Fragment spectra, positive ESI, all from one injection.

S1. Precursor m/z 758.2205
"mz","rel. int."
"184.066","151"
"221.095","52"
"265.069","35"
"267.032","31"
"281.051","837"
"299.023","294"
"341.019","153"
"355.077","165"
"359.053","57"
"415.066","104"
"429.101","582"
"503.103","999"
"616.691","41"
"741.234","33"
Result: Likely siloxane background ion. A better scan would help confirm this. tR 1374 s.

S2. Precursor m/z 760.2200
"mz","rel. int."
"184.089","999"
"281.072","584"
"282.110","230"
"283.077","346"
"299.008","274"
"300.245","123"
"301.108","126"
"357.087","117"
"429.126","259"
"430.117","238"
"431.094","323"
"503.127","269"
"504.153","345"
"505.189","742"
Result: Likely siloxane background ion. A better scan would help confirm this. tR 1374 s.

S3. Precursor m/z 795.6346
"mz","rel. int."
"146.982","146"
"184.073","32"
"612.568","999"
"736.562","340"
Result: Likely formula C44H89N2O6P ([M+Na]+, ion C44H89N2NaO6P+). tR 1374 s.
Assigned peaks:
- 736.562 = C41H80NNaO6P+ (C3H9N lost)
- 146.982 = C2H5NaO4P+

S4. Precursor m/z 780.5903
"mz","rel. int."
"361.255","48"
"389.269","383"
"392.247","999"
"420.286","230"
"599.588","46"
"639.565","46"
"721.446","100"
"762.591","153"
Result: Likely formula C45H82NO7P ([M+H]+, ion C45H83NO7P+). A better scan would help confirm this. tR 1377 s.
Assigned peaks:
- 420.286 = C21H43NO5P+
- 392.247 = C23H37O3P+•
- 389.269 = C24H37O4+

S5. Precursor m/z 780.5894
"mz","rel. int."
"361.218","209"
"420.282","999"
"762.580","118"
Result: The ion is C45H83NO7P+. Class: Glycerophospholipids. A better scan would help confirm this. tR 1386 s.
Assigned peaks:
- 762.580 = C45H81NO6P+ (H2O lost)

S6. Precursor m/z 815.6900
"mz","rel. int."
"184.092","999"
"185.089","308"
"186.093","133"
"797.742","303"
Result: Best ion formula, uncertain: C47H94N2O6P+. The selected precursor is its M+2 isotope peak. tR 1398 s.

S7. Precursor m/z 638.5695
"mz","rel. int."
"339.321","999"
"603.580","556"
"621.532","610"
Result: The ion is C39H76NO5+. A better scan would help confirm this. Much of the strong signal is not assigned to this ion. tR 1402 s.

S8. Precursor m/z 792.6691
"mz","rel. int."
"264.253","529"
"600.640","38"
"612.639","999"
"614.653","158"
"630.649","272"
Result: The ion is C48H90NO7+. A better scan would help confirm this. tR 1410 s.

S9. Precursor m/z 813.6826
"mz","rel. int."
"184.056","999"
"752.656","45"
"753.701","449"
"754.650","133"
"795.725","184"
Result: Best ion formula, uncertain: C47H94N2O6P+. Much of the strong signal is not assigned to this ion. tR 1426 s.

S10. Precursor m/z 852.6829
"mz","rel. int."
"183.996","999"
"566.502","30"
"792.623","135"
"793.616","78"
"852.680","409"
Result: Best ion formula, uncertain: C50H95NO7P+. A better scan would help confirm this. tR 1441 s.

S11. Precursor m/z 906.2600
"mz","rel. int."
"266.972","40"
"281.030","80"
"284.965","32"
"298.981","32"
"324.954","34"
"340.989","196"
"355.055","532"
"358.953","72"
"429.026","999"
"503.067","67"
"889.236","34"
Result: Likely siloxane background ion. A better scan would help confirm this. tR 1446 s.

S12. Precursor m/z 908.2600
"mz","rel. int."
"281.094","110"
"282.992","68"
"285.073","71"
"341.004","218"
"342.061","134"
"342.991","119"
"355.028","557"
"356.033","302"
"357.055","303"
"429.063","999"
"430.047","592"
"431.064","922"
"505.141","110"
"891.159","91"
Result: Likely siloxane background ion. A better scan would help confirm this. tR 1448 s.

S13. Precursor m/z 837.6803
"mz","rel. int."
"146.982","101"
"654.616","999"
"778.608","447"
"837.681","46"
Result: Probably SM 42:1;O2, C47H95N2O6P, as [M+Na]+. tR 1449 s.
Assigned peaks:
- 837.681 = C47H95N2NaO6P+ (precursor)
- 778.608 = C44H86NNaO6P+ (C3H9N lost)
- 146.982 = C2H5NaO4P+

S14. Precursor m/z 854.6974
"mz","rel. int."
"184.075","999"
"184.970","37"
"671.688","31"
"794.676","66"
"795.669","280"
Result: Best ion formula, uncertain: C50H97NO7P+. tR 1453 s.
Assigned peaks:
- 794.676 = C48H93NO5P+ (C2H4O2 lost)
- 184.075 = C12H10NO+

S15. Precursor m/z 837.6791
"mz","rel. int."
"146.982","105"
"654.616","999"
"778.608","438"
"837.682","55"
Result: Probably SM 42:1;O2, C47H95N2O6P, as [M+Na]+. tR 1465 s.
Assigned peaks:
- 837.682 = C47H95N2NaO6P+ (precursor)
- 778.608 = C44H86NNaO6P+ (C3H9N lost)
- 146.982 = C2H5NaO4P+

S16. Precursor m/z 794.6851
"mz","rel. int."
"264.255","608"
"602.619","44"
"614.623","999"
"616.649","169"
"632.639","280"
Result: Probably HexCer 42:1;O2, C48H93NO8, as [M+H-H2O]+. A better scan would help confirm this. tR 1465 s.
Assigned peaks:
- 614.623 = C42H80NO+

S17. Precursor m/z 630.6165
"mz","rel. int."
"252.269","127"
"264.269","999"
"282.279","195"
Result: A weak lead: Cer 42:2;O2, C42H81NO3, [M+H-H2O]+. tR 1466 s.
Assigned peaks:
- 282.279 = C18H36NO+
- 264.269 = C18H34N+
- 252.269 = C17H34N+

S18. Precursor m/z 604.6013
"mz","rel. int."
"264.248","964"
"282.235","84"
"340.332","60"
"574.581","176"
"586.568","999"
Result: The ion is C40H78NO2+. A better scan would help confirm this. Much of the strong signal is not assigned to this ion. tR 1468 s.

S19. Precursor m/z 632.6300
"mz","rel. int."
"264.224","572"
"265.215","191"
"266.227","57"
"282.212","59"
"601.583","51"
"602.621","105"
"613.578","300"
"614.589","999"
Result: The ion is C42H82NO2+. A better scan would help confirm this. Much of the strong signal is not assigned to this ion. tR 1468 s.

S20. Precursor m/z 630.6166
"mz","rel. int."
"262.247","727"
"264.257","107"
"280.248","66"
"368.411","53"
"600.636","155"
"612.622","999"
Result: Best ion formula, uncertain: C42H80NO2+. A better scan would help confirm this. Much of the strong signal is not assigned to this ion. tR 1474 s.

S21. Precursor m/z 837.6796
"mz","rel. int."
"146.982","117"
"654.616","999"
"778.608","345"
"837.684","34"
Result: Probably SM 42:1;O2, C47H95N2O6P, as [M+Na]+. tR 1474 s.
Assigned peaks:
- 837.684 = C47H95N2NaO6P+ (precursor)
- 778.608 = C44H86NNaO6P+ (C3H9N lost)
- 146.982 = C2H5NaO4P+

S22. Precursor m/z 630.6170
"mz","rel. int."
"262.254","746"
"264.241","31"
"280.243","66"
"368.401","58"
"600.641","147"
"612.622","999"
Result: Best ion formula, uncertain: C42H80NO2+. A better scan would help confirm this. Much of the strong signal is not assigned to this ion. tR 1484 s.

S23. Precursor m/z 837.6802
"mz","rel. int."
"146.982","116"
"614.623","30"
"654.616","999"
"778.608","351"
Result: Probably SM 42:1;O2, C47H95N2O6P, as [M+Na]+. tR 1484 s.
Assigned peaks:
- 778.608 = C44H86NNaO6P+ (C3H9N lost)
- 146.982 = C2H5NaO4P+

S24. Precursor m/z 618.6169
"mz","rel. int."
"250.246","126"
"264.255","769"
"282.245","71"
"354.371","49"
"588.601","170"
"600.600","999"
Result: Best ion formula, uncertain: C41H80NO2+. A better scan would help confirm this. tR 1493 s.

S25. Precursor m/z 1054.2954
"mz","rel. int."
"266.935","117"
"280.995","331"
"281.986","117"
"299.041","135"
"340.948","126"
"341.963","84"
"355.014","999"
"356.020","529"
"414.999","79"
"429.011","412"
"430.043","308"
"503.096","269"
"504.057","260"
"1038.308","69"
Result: Likely siloxane background ion. A better scan would help confirm this. tR 1504 s.

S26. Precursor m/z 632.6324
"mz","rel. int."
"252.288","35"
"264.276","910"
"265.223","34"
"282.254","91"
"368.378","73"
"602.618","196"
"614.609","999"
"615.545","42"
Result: The ion is C42H82NO2+. A better scan would help confirm this. Much of the strong signal is not assigned to this ion. tR 1515 s.

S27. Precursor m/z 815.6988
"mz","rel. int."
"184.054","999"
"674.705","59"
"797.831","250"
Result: Best ion formula, uncertain: C47H96N2O6P+. Much of the strong signal is not assigned to this ion. tR 1516 s.

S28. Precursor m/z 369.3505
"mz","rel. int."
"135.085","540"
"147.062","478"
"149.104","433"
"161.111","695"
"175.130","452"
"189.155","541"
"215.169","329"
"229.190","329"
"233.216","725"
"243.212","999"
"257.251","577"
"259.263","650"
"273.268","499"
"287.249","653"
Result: Best ion formula, uncertain: C27H45+. A better scan would help confirm this. Much of the strong signal is not assigned to this ion. tR 1523 s.

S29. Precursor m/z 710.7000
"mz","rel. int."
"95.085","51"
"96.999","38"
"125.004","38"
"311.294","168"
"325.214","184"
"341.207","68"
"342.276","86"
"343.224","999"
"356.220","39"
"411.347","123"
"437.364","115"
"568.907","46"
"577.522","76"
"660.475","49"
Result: Best ion formula, uncertain: C45H92NO4+. tR 1523 s.

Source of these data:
Organism or sample type: Homo sapiens
Mass spectrometer: LTQ Velos ETD
This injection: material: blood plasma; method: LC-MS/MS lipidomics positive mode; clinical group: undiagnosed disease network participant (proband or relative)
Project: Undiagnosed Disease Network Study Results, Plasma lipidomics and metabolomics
